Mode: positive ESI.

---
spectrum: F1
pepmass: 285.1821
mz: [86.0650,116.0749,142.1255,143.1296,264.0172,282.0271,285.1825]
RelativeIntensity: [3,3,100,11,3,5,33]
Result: Tentative composition C14H25N2O4+. A better scan would help confirm this. Some main peaks are unassigned, so the spectrum may be mixed. RT = 1.6 min

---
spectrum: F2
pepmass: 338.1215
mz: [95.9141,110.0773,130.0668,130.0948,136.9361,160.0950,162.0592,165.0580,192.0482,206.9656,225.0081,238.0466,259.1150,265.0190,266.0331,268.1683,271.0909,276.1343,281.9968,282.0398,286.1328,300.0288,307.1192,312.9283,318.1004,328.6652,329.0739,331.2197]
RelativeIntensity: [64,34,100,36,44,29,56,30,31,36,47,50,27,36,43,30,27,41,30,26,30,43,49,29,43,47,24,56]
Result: Tentative composition C16H20NO7+. A better scan would help confirm this. RT = 1.6 min

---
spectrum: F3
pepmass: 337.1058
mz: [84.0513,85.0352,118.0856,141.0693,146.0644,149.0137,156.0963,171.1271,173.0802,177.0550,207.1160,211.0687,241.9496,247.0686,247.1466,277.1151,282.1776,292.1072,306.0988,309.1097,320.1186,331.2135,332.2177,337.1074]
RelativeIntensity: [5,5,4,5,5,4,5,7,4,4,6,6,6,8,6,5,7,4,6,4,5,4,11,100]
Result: Tentative composition C18H18NaO5+. This ion alone may not settle the call. RT = 1.8 min

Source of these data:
Species: Homo sapiens
Mass spectrometer: impact
Clinical group: healthy
Material: feces
Time: day 12
Method: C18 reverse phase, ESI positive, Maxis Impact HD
Extract: ethanol-water (9:1)
Project: Malawi Legume Study
